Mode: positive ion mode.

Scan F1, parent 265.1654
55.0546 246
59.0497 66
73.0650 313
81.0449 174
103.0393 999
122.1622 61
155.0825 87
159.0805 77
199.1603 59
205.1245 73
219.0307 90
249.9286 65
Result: Ion C12H25O6+, likely [M+H]+ of C12H24O6; structure open. (p = 0.88). Retention 10.5 min.
Peaks: m/z 103.0393 C4H7O3+; m/z 73.0650 C4H9O+; m/z 59.0497 C3H7O+; m/z 55.0546 C4H7+

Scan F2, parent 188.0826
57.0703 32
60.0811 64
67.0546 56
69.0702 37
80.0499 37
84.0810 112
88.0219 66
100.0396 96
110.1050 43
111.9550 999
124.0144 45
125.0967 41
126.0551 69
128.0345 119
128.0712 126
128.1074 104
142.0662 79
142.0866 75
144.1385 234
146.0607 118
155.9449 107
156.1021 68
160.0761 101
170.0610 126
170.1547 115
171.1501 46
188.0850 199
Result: Small ions: 128.1074 C7H14NO+, 84.0810 C5H10N+, 67.0546 C5H7+, 60.0811 C3H10N+. Formula: undetermined. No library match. Retention 10.6 min.

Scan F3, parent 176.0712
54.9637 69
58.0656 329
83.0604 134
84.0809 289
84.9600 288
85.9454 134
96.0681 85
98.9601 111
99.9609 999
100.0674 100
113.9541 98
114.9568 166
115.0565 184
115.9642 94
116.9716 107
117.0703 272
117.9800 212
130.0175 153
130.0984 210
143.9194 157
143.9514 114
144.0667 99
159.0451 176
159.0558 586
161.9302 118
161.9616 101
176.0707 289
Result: Best ion formula, uncertain: C10H10NO2+. This scan alone may not settle the call. Retention 10.6 min.

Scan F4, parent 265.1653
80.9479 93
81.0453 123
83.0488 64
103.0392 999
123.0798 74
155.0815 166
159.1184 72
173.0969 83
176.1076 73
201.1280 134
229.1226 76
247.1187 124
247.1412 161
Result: Best ion formula, uncertain: C12H25O6+. This scan alone may not settle the call. (p = 0.79). Retention 10.7 min.
Possible structures for C12H24O6 [M+H]+ (probability): CCCCOCCOCCOCCOC(=O)CO (in silico) 0.09; 2-[2-[2-(2-butoxyethoxy)ethoxy]ethoxy]acetic acid, CCCCOCCOCCOCCOCC(=O)O 0.04; butyl 2-[2-[2-(2-hydroxyethoxy)ethoxy]ethoxy]acetate, CCCCOC(=O)COCCOCCOCCO 0.03; not listed 0.84
Peaks: m/z 103.0392 C4H7O3+; m/z 83.0488 C5H7O+

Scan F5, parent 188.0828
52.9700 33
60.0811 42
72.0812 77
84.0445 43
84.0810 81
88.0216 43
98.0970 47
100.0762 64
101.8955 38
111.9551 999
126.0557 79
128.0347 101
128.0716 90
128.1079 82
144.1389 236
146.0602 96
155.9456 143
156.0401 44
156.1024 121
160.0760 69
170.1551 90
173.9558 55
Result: Small ions: 146.0602 C9H8NO+, 128.1079 C7H14NO+, 100.0762 C5H10NO+, 84.0810 C5H10N+, 72.0812 C4H10N+. Formula: undetermined. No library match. Retention 10.7 min.

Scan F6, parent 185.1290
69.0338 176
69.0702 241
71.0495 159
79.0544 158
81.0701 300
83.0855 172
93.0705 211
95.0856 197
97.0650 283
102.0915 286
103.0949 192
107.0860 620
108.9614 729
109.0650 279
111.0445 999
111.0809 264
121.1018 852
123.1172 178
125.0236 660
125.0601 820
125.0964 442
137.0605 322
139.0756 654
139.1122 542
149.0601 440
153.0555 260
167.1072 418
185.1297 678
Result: Best ion formula, uncertain: C9H17N2O2+. The call may need more than this one scan. (p = 0.74). Retention 10.7 min.
Peaks: m/z 185.1297 C9H17N2O2+ (precursor); m/z 139.0756 C8H11O2+ (CH6N2 lost); m/z 125.0964 C8H13O+ (CH4N2O lost); m/z 125.0601 C7H9O2+ (C2H8N2 lost); m/z 111.0809 C7H11O+ (C2H6N2O lost); m/z 111.0445 C6H7O2+ (C3H10N2 lost); m/z 109.0650 C7H9O+ (C2H8N2O lost); m/z 107.0860 C8H11+ (CH6N2O2 lost); m/z 102.0915 C5H12NO+ (C4H5NO lost); m/z 97.0650 C6H9O+ (C3H8N2O lost); m/z 95.0856 C7H11+ (C2H6N2O2 lost); m/z 93.0705 C7H9+ (C2H8N2O2 lost); m/z 83.0855 C6H11+; m/z 81.0701 C6H9+; m/z 79.0544 C6H7+; m/z 71.0495 C4H7O+; m/z 69.0702 C5H9+; m/z 69.0338 C4H5O+

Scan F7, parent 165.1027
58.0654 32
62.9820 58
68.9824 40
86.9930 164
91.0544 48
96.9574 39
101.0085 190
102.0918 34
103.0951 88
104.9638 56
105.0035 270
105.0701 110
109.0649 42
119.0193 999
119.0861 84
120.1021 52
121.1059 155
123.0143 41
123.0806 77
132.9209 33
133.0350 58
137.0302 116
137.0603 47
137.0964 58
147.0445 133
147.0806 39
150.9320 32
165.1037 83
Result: Best ion formula, uncertain: C9H13N2O+. The call may need more than this one scan. Some main peaks are unassigned, so the spectrum may be mixed. Retention 10.7 min.

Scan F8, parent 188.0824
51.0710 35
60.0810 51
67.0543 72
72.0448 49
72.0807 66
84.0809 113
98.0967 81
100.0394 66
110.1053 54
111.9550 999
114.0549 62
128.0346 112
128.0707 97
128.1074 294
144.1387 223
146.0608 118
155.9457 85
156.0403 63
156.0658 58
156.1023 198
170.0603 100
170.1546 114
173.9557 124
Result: Small ions: 128.1074 C7H14NO+, 98.0967 C6H12N+, 84.0809 C5H10N+, 72.0807 C4H10N+, 67.0543 C5H7+, 60.0810 C3H10N+. Formula: undetermined. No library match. Retention 10.8 min.

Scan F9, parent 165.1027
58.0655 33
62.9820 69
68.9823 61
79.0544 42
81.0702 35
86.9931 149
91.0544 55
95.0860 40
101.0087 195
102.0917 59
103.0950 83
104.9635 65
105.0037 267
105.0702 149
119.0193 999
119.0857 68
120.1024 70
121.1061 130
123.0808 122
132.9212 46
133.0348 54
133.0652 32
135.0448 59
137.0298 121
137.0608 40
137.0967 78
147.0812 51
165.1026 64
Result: Best ion formula, uncertain: C9H13N2O+. The call may need more than this one scan. Retention 10.8 min.

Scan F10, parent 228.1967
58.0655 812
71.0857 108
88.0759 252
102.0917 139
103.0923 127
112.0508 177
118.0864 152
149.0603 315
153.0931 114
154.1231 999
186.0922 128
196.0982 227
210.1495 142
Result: Best ion formula, uncertain: C13H26NO2+. (p = 0.55). Retention 10.8 min.
Peaks: m/z 154.1231 C9H16NO+ (C4H10O lost); m/z 118.0864 C5H12NO2+; m/z 102.0917 C5H12NO+; m/z 88.0759 C4H10NO+; m/z 71.0857 C5H11+; m/z 58.0655 C3H8N+

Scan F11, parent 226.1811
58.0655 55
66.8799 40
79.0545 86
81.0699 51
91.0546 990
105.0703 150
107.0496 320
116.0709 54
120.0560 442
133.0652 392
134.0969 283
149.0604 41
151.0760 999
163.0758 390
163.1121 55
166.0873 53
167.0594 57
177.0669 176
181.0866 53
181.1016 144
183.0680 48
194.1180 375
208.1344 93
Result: Best ion formula, uncertain: C13H24NO2+. The call may need more than this one scan. Retention 10.8 min.

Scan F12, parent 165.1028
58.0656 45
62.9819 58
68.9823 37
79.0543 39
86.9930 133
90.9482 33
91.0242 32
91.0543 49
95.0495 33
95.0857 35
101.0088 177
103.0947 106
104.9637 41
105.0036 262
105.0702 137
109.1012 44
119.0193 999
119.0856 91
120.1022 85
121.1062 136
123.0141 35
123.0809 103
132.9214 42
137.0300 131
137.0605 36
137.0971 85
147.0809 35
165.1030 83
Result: Best ion formula, uncertain: C9H13N2O+. The call may need more than this one scan. Retention 10.9 min.

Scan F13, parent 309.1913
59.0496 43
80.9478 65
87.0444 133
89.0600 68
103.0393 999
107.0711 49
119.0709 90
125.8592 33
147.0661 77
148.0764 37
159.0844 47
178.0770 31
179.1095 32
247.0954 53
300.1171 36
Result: Ion C14H29O7+, likely [M+H]+ of C14H28O7; structure open. (p = 0.90). Retention 10.9 min.
Possible structures for C14H28O7 [M+H]+ (probability): 2-[2-[2-[2-(2-butoxyethoxy)ethoxy]ethoxy]ethoxy]acetic acid, CCCCOCCOCCOCCOCCOCC(=O)O 0.07; CCCCOC(=O)COCCOCCOCCOCCO 0.05; CC(C)(C)OC(=O)COCCOCCOCCOCCO 0.04; not listed 0.84
Peaks: m/z 147.0661 C6H11O4+; m/z 119.0709 C5H11O3+; m/z 107.0711 C4H11O3+; m/z 103.0393 C4H7O3+; m/z 89.0600 C4H9O2+; m/z 87.0444 C4H7O2+; m/z 59.0496 C3H7O+

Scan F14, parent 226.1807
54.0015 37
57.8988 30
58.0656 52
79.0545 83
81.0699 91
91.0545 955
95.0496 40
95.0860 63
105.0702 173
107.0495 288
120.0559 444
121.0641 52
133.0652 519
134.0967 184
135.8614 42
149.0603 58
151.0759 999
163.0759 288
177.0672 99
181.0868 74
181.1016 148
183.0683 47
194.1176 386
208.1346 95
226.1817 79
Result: Best ion formula, uncertain: C13H24NO2+. The call may need more than this one scan. Retention 10.9 min.

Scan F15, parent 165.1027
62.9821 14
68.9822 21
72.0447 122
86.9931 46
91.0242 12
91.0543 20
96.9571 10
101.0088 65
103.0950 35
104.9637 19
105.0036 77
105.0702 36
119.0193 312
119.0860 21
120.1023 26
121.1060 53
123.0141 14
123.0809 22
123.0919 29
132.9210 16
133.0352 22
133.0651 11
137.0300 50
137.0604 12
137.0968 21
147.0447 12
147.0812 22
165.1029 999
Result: The ion is C9H13N2O+. This scan alone may not settle the call. Retention 10.9 min.

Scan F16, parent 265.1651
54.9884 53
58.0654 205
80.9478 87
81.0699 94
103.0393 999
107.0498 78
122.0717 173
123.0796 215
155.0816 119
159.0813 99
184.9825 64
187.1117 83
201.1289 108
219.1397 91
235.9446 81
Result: Best ion formula, uncertain: C12H25O6+. (p = 0.63). Retention 11.0 min.
Peaks: m/z 107.0498 C7H7O+; m/z 103.0393 C4H7O3+; m/z 81.0699 C6H9+

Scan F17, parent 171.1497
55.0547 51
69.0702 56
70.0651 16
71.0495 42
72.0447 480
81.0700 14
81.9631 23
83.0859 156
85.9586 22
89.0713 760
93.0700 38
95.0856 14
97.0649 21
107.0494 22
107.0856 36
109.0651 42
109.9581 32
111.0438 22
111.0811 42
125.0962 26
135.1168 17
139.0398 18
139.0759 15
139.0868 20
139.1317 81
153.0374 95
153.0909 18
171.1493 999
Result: Tentatively 3-Cyclohexyl-1,1-dimethylurea, CN(C)C(=O)NC1CCCCC1 (C9H18N2O, [M+H]+). (p = 0.63). Retention 11.0 min.
Possible structures for C9H18N2O [M+H]+ (probability): 3-Cyclohexyl-1,1-dimethylurea, CN(C)C(=O)NC1CCCCC1 0.63; not listed 0.37
Peaks: m/z 171.1493 C9H19N2O+ (precursor); m/z 111.0811 C7H11O+ (C2H8N2 lost); m/z 107.0856 C8H11+ (CH8N2O lost); m/z 93.0700 C7H9+ (C2H10N2O lost); m/z 89.0713 C3H9N2O+ (C6H10 lost); m/z 83.0859 C6H11+ (C3H8N2O lost); m/z 72.0447 C3H6NO+ (C6H13N lost); m/z 71.0495 C4H7O+; m/z 69.0702 C5H9+; m/z 55.0547 C4H7+

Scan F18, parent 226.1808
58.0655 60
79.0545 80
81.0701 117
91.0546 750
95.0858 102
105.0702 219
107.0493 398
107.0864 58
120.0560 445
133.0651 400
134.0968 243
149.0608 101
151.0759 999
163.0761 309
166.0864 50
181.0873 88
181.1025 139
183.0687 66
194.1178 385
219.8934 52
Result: Best ion formula, uncertain: C13H24NO2+. The call may need more than this one scan. Retention 11.1 min.

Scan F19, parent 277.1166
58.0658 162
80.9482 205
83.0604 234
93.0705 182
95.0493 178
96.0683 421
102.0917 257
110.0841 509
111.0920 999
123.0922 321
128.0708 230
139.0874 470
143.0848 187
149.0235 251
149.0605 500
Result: Small ions: 149.0235 C8H5O3+, 139.0874 C7H11N2O+, 128.0708 C6H10NO2+, 123.0922 C7H11N2+, 111.0920 C6H11N2+, 102.0917 C5H12NO+, 95.0493 C6H7O+, 93.0705 C7H9+, 83.0604 C4H7N2+. Often a marker: 149.0235 (phthalate); isomers are possible. Tentative formulas, best first: C12H18N2NaO4+ (85% of fragment height). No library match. Retention 11.1 min.

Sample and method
Acquired on: Q Exactive
Preparation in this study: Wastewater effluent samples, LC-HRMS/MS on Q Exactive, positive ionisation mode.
Method: positive mode LC-MS/MS Q Exactive
Material: wastewater effluent
Dataset: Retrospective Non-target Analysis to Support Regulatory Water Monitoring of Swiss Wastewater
Tags: wastewater, wastewater effluent
